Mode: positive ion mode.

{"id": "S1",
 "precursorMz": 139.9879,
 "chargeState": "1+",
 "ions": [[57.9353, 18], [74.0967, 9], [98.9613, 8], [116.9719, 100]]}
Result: Reads as inorganic or metal-containing ion. This scan alone may not settle the call. Confidence 0.78. Observed at 389 s.

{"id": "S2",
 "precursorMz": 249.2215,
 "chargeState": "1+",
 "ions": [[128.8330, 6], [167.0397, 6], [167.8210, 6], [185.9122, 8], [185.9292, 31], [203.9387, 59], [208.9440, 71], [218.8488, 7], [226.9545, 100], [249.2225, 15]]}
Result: The ion is C17H29O+. This scan alone may not settle the call. Much of the strong signal is not assigned to this ion. Observed at 367 s.

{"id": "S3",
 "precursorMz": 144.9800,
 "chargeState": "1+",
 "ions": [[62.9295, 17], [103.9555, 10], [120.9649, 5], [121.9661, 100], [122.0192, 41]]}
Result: Reads as inorganic or metal-containing ion. Confidence 0.80. Observed at 377 s.

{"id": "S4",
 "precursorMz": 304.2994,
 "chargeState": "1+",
 "ions": [[58.0656, 14, "C3H8N+"], [81.0701, 12, "C6H9+"], [91.0543, 61, "C7H7+"], [93.0699, 6, "C7H9+"], [107.0857, 11, "C8H11+"], [121.1014, 7, "C9H13+"], [208.8838, 6], [212.2379, 22, "C14H30N+ (loss of C7H8)"], [226.8941, 16], [304.2991, 100, "precursor"]]}
Result: Likely Benzododecinium, CCCCCCCCCCCC[N+](C)(C)Cc1ccccc1 or a close isomer (C21H38N, [M]+). This scan alone may not settle the call. Confidence 0.72. Observed at 376 s.
Candidates for C21H38N [M]+, with the chance of each: Benzododecinium, CCCCCCCCCCCC[N+](C)(C)Cc1ccccc1, p=72%; none of these, p=28%

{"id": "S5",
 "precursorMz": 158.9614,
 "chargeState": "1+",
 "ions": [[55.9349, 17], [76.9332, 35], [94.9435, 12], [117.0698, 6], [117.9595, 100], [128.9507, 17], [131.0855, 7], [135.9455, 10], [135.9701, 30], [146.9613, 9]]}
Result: Reads as inorganic or metal-containing ion. Confidence 0.80. Observed at 363 s.

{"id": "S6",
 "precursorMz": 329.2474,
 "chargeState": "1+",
 "ions": [[67.0545, 14, "C5H7+"], [95.0854, 14, "C7H11+"], [117.0699, 26, "C9H9+"], [129.0699, 14, "C10H9+"], [131.0855, 68, "C10H11+"], [145.1016, 31, "C11H13+"], [187.1479, 18, "C14H19+"], [201.1638, 25, "C15H21+"], [215.1793, 15, "C16H23+"], [329.2463, 100, "precursor"]]}
Result: Probably FA 22:5;O, C22H34O3, as [M+H-H2O]+. Confidence 0.81. Observed at 387 s.

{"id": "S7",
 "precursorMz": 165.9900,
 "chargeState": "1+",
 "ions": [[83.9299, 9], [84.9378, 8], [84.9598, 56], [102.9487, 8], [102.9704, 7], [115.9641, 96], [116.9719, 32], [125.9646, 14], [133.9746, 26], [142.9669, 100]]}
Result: Reads as inorganic or metal-containing ion. Confidence 0.80. Observed at 383 s.

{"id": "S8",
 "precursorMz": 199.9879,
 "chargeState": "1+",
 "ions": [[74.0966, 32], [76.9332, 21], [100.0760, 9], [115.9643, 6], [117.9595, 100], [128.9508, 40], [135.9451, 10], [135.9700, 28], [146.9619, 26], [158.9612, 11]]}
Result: Reads as inorganic or metal-containing ion. Confidence 0.80. Observed at 364 s.

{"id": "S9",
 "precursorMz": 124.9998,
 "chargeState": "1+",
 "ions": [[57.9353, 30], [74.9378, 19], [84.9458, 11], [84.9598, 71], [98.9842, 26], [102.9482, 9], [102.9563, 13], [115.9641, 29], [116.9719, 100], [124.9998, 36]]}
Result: Reads as inorganic or metal-containing ion. Confidence 0.80. Observed at 374 s.

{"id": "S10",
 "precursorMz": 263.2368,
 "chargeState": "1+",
 "ions": [[57.0704, 12, "C4H9+"], [67.0546, 38, "C5H7+"], [81.0700, 48, "C6H9+"], [95.0857, 68, "C7H11+"], [107.0856, 12, "C8H11+"], [109.1012, 46, "C8H13+"], [123.1171, 13, "C9H15+"], [147.1166, 21, "C11H15+"], [245.2266, 37, "C18H29+ (loss of H2O)"], [263.2370, 100, "precursor"]]}
Result: The ion is C18H31O+. Class: Fatty Acyls. Confidence 1.00. Observed at 368 s.

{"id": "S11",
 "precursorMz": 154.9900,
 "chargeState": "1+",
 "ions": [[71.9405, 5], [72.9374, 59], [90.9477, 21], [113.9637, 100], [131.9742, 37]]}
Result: Reads as inorganic or metal-containing ion. Confidence 0.80. Observed at 378 s.

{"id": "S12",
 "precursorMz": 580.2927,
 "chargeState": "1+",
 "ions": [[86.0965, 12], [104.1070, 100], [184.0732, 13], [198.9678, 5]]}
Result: Small ions: 104.1070 C5H14NO+, 86.0965 C5H12N+. Often a marker: 104.1070 (choline); isomers are possible. No formula scored well. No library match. Observed at 375 s.

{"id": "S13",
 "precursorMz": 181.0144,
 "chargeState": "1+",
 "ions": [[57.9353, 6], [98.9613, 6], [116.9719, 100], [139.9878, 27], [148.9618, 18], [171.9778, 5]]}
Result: Reads as inorganic or metal-containing ion. Confidence 0.80. Observed at 379 s.

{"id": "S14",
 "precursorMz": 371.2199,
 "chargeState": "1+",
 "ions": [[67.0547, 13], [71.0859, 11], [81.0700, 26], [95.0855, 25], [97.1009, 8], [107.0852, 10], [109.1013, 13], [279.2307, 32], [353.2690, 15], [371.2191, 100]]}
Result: Small ions: 109.1013 C8H13+, 107.0852 C8H11+, 97.1009 C7H13+, 95.0855 C7H11+, 81.0700 C6H9+, 71.0859 C5H11+, 67.0547 C5H7+. No formula scored well. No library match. Observed at 380 s.

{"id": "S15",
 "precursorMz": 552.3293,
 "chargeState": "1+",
 "ions": [[57.0340, 7, "C3H5O+"], [71.0495, 6, "C4H7O+"], [87.0441, 36, "C4H7O2+"], [95.0857, 6, "C7H11+"], [115.0390, 47, "C5H7O3+"], [189.0757, 83, "C8H13O5+"], [266.2840, 57, "C18H36N+"], [364.2609, 100, "C18H39NO4P+"], [365.2639, 8], [411.3121, 11, "C24H43O5+"]]}
Result: Ion formula probably C26H51NO9P+. Confidence 0.58. Observed at 392 s.

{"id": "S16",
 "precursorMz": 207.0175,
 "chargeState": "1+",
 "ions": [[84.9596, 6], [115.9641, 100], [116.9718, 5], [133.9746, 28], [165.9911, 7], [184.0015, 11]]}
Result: Reads as inorganic or metal-containing ion. Confidence 0.80. Observed at 380 s.

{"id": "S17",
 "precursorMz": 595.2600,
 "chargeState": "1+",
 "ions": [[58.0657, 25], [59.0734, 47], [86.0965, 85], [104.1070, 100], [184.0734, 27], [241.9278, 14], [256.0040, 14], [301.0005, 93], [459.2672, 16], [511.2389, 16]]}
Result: Small ions: 104.1070 C5H14NO+, 86.0965 C5H12N+, 58.0657 C3H8N+. Often a marker: 104.1070 (choline); isomers are possible. No formula scored well. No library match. Observed at 374 s.

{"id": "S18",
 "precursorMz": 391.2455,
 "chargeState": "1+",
 "ions": [[54.9231, 1], [96.0179, 2], [169.0471, 1, "C6H10NaO4+"], [188.0295, 1], [225.1103, 1, "C10H18NaO4+"], [317.3071, 1], [391.2454, 100, "precursor"]]}
Result: Ion C21H36NaO5+, likely [M+Na]+ of C21H36O5; structure open. Confidence 0.70. Observed at 362 s.
Candidates for C21H36O5 [M+Na]+, with the chance of each: Carboprost, CCCCCC(C)(O)C=CC1C(O)CC(O)C1CC=CCCCC(=O)O, p=18%; none of these, p=82%

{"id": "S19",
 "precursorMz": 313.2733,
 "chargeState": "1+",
 "ions": [[57.0340, 19, "C3H5O+"], [57.0704, 43, "C4H9+"], [67.0546, 6, "C5H7+"], [71.0858, 47, "C5H11+"], [81.0701, 13, "C6H9+"], [83.0857, 15, "C6H11+"], [85.1012, 26, "C6H13+"], [95.0855, 19, "C7H11+"], [109.1012, 6, "C8H13+"], [313.2735, 100, "precursor"]]}
Result: Probably MG 16:0, C19H38O4, as [M+H-H2O]+. Confidence 0.83. Observed at 365 s.

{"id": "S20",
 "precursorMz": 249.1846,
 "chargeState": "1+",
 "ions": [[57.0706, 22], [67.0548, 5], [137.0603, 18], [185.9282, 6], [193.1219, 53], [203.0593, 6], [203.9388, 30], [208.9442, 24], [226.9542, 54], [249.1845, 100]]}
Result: Ion formula probably C16H25O2+. Observed at 383 s.

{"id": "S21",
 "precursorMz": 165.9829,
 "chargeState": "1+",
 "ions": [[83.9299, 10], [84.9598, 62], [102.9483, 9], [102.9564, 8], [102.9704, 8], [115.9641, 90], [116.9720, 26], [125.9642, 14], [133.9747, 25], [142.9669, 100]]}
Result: Reads as inorganic or metal-containing ion. Confidence 0.80. Observed at 390 s.

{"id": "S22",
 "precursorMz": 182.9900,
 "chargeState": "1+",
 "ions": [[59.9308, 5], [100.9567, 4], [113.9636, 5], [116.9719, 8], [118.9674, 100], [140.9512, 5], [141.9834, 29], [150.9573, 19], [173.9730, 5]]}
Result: Reads as inorganic or metal-containing ion. Confidence 0.80. Observed at 369 s.

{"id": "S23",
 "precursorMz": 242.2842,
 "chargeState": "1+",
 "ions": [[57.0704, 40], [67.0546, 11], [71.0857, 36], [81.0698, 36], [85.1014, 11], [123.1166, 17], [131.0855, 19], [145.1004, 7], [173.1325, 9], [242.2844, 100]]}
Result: The ion is C16H36N+. Observed at 380 s.

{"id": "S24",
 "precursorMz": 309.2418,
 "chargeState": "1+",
 "ions": [[67.0546, 56, "C5H7+"], [71.0859, 44, "C5H11+"], [81.0701, 47, "C6H9+"], [93.0699, 47, "C7H9+"], [95.0857, 34, "C7H11+"], [97.1014, 34, "C7H13+"], [107.0855, 47, "C8H11+"], [109.1012, 32, "C8H13+"], [151.1116, 32, "C10H15O+"], [277.2162, 100, "C18H29O2+ (loss of CH4O)"]]}
Result: A weak lead: FA 18:3;O methyl ester, C19H32O3, [M+H]+. Confidence 0.63. Observed at 383 s.

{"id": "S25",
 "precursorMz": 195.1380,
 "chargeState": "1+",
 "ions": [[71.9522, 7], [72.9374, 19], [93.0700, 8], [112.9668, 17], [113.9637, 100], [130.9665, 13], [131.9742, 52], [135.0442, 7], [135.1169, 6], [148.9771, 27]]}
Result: Ion C12H19O2+, likely [M+H]+ of C12H18O2; structure open. Much of the strong signal is not assigned to this ion. Observed at 389 s.

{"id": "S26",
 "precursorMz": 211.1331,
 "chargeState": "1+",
 "ions": [[79.0547, 15, "C6H7+"], [81.0337, 65, "C5H5O+"], [81.0705, 15, "C6H9+"], [83.0495, 15, "C5H7O+"], [83.0857, 27, "C6H11+"], [95.0494, 26, "C6H7O+"], [119.9577, 21], [128.9507, 100], [146.9612, 77], [193.1228, 26, "C12H17O2+ (loss of H2O)"]]}
Result: Ion C12H19O3+, likely [M+H]+ of C12H18O3; structure open. Confidence 0.91. Observed at 366 s.
Candidates for C12H18O3 [M+H]+, with the chance of each: 2-furan-octanoic acid, O=C(O)CCCCCCCc1ccco1, p=43%; none of these, p=57%

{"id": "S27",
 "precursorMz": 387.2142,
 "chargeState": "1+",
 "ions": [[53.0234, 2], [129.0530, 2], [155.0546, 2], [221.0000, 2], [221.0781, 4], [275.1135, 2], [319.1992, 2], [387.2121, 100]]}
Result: Ion formula probably C21H32NaO5+. Observed at 384 s.

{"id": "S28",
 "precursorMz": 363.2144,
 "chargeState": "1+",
 "ions": [[235.1305, 27, "C12H20NaO3+"], [237.1097, 41, "C11H18NaO4+"], [238.1132, 3], [363.2142, 100, "precursor"]]}
Result: Ion C19H32NaO5+, likely [M+Na]+ of C19H32O5; structure open. Confidence 0.86. Observed at 362 s.

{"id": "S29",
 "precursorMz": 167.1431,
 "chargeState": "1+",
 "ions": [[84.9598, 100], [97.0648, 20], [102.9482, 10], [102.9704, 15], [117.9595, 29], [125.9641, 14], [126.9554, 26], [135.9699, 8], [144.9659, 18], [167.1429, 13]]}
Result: Reads as inorganic or metal-containing ion. Confidence 0.80. Observed at 362 s.

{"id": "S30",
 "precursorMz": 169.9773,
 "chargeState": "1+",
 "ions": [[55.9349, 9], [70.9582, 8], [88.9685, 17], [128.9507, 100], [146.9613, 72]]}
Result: Reads as inorganic or metal-containing ion. Confidence 0.80. Observed at 381 s.

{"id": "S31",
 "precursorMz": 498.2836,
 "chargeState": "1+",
 "ions": [[57.0704, 14, "C4H9+"], [86.0966, 18, "C5H12N+"], [88.0394, 61, "C3H6NO2+"], [104.1070, 86, "C5H14NO+"], [105.1102, 18], [106.0499, 28, "C3H8NO3+"], [155.0104, 30, "C3H8O5P+"], [184.0733, 84, "C5H15NO4P+"], [185.0769, 30], [313.2731, 100, "C19H37O3+"]]}
Result: A weak lead: LPS 16:0, C22H44NO9P, [M+H]+. Confidence 0.55. Observed at 378 s.

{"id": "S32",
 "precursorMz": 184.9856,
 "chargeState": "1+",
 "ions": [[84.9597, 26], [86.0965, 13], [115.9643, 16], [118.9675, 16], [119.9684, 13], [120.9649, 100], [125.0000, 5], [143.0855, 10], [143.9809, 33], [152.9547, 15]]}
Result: Reads as inorganic or metal-containing ion. Confidence 0.80. Observed at 364 s.

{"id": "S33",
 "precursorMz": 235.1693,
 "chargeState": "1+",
 "ions": [[57.0703, 16, "C4H9+ from *C(C)(C)C"], [81.0700, 1, "C6H9+"], [91.0542, 1, "C7H7+ benzyl/tropylium"], [93.0698, 4, "C7H9+"], [95.0855, 2, "C7H11+"], [107.0855, 2, "C8H11+"], [123.0446, 1, "C7H7O2+"], [179.1067, 25, "C11H15O2+ from *c1cc(C=O)cc(C(C)(C)C)c1O"], [193.9296, 2], [235.1692, 100, "precursor"]]}
Result: [M+H]+ of C15H22O2, probably 3,5-Ditert-butyl-4-hydroxybenzaldehyde, CC(C)(C)c1cc(C=O)cc(C(C)(C)C)c1O. Confidence 0.85. Observed at 381 s.
Candidates for C15H22O2 [M+H]+, with the chance of each: 3,5-Ditert-butyl-4-hydroxybenzaldehyde, CC(C)(C)c1cc(C=O)cc(C(C)(C)C)c1O, p=85%; 3,5-Di-tert-butylsalicylaldehyde, CC(C)(C)c1cc(C=O)c(O)c(C(C)(C)C)c1, p=6%; none of these, p=9%

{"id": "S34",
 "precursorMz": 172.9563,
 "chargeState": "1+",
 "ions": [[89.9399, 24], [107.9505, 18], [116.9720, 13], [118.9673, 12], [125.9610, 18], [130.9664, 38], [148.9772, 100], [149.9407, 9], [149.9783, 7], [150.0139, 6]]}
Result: Reads as inorganic or metal-containing ion. Confidence 0.80. Observed at 370 s.

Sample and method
Source: Mus musculus
Instrument: Q Exactive
Sample: material: adrenal gland; extract: methanol-water (1:1); method: C18 reverse phase, positive ESI, Q Exactive; sex: female
Data set: ABX 3D Mouse Plates 17-21
